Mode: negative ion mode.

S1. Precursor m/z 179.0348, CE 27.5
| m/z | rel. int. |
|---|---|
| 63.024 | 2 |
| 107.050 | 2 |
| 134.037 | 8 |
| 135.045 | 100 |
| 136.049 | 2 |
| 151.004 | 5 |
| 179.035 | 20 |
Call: Likely Caffeic acid, O=C(O)C=Cc1ccc(O)c(O)c1 (C9H8O4, [M-H]-).
Possible structures for C9H8O4 [M-H]- (probability): Caffeic acid, O=C(O)C=Cc1ccc(O)c(O)c1 (0.87); not listed (0.13)
Assigned peaks: 179.035 precursor; 135.045 C8H7O2- (CO2 lost)

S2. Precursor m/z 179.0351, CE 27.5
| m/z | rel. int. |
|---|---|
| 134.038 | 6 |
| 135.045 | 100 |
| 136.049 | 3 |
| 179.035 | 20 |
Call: Likely Caffeic acid, O=C(O)C=Cc1ccc(O)c(O)c1 (C9H8O4, [M-H]-).
Possible structures for C9H8O4 [M-H]- (probability): Caffeic acid, O=C(O)C=Cc1ccc(O)c(O)c1 (0.87); not listed (0.13)
Assigned peaks: 179.035 precursor; 135.045 C8H7O2- (CO2 lost)

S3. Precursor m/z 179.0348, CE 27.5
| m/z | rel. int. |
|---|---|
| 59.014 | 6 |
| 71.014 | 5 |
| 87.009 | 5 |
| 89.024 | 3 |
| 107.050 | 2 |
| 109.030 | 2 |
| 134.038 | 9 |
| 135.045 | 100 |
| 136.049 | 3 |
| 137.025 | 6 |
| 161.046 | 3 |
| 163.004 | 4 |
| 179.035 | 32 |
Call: Likely Caffeic acid, O=C(O)C=Cc1ccc(O)c(O)c1 (C9H8O4, [M-H]-).
Possible structures for C9H8O4 [M-H]- (probability): Caffeic acid, O=C(O)C=Cc1ccc(O)c(O)c1 (0.85); not listed (0.15)
Assigned peaks: 179.035 precursor; 137.025 C7H5O3- (C2H2O lost); 135.045 C8H7O2- (CO2 lost); 87.009 C3H3O3- (C6H4O lost); 71.014 C3H3O2-; 59.014 C2H3O2- acetate or sugar cross-ring ion

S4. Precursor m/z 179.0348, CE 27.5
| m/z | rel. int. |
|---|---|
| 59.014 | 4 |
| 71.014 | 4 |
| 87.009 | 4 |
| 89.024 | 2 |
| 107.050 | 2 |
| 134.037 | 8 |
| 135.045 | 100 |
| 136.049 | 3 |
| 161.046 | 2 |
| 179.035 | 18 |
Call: Likely Caffeic acid, O=C(O)C=Cc1ccc(O)c(O)c1 (C9H8O4, [M-H]-).
Possible structures for C9H8O4 [M-H]- (probability): Caffeic acid, O=C(O)C=Cc1ccc(O)c(O)c1 (0.87); not listed (0.13)
Assigned peaks: 179.035 precursor; 135.045 C8H7O2- (CO2 lost); 59.014 C2H3O2- acetate or sugar cross-ring ion

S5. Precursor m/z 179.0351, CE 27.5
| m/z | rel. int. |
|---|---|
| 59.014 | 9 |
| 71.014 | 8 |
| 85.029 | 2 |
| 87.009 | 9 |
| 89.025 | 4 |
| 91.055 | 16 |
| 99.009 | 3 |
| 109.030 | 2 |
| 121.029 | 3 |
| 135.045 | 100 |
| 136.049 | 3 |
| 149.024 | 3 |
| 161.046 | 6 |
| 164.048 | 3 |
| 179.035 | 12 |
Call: Likely Caffeic acid, O=C(O)C=Cc1ccc(O)c(O)c1 (C9H8O4, [M-H]-).
Possible structures for C9H8O4 [M-H]- (probability): Caffeic acid, O=C(O)C=Cc1ccc(O)c(O)c1 (0.84); not listed (0.16)
Assigned peaks: 179.035 precursor; 135.045 C8H7O2- (CO2 lost); 91.055 C7H7- (C2O4 lost); 87.009 C3H3O3- (C6H4O lost); 71.014 C3H3O2-; 59.014 C2H3O2- acetate or sugar cross-ring ion

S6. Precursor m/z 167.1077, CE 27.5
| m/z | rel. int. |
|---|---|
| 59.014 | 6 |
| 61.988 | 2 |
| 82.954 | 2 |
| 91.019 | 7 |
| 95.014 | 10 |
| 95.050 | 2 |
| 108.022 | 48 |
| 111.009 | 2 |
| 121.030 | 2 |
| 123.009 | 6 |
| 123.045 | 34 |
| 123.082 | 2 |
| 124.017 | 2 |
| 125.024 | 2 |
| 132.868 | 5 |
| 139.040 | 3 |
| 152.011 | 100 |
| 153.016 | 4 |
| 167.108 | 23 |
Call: Fragments with one fitting formula: 123.045 C7H7O2-, 95.014 C5H3O2-, 59.014 C2H3O2-.

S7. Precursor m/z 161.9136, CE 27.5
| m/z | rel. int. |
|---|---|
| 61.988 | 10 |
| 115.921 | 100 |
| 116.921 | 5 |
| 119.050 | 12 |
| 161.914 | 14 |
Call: Reads as inorganic or metal-containing ion.

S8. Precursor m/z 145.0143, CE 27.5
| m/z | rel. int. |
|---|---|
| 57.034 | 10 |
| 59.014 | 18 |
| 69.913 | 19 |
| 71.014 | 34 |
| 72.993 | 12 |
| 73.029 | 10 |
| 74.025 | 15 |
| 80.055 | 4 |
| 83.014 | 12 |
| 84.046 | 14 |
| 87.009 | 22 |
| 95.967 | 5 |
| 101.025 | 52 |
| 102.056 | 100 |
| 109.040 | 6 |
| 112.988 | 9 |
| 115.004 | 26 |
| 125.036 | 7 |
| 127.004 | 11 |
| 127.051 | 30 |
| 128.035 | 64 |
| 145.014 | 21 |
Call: Composition C5H5O5-; not identified further.

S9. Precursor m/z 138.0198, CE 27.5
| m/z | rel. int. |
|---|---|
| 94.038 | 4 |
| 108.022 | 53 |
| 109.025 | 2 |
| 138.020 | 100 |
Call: Ranked ion formulas (unconfirmed): C6H4NO3- (score 0.84, explains 67%). Top candidate: [M-H]- of C6H5NO3.

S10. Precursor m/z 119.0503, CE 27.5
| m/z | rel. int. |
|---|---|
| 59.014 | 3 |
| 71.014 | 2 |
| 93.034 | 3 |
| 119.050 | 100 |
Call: Likely formula C8H8O ([M-H]-, ion C8H7O-).

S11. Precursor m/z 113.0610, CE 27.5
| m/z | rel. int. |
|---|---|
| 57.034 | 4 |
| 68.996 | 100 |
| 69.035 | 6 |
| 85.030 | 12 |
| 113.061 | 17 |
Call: Likely formula C6H10O2 ([M-H]-, ion C6H9O2-). Some main peaks are unassigned, so the spectrum may be mixed.

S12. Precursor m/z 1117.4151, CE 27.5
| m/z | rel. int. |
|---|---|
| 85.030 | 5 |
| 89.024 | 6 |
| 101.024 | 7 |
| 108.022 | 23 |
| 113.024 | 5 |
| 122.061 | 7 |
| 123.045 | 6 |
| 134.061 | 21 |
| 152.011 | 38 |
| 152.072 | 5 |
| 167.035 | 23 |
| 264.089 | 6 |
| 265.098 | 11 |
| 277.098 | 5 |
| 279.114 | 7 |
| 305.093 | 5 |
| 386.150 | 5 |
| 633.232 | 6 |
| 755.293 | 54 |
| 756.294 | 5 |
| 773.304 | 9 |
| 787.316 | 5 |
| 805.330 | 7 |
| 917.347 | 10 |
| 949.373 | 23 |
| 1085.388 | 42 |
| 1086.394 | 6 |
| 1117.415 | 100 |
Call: Neutral losses: CH4O to 1085.388. Fragments with one fitting formula: 152.072 C8H10NO2-, 123.045 C7H7O2-, 122.061 C7H8NO-, 113.024 C5H5O3-, 101.024 C4H5O3-, 89.024 C3H5O3-, 85.030 C4H5O2-.

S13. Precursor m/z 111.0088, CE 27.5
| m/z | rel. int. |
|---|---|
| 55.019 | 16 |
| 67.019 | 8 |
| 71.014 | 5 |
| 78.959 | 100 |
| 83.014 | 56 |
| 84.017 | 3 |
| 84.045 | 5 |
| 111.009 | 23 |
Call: Likely formula C5H4O3 ([M-H]-, ion C5H3O3-). Some main peaks are unassigned, so the spectrum may be mixed.

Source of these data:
Source given for the study: Zanthoxylum armatum
Instrument: Q Exactive
Title: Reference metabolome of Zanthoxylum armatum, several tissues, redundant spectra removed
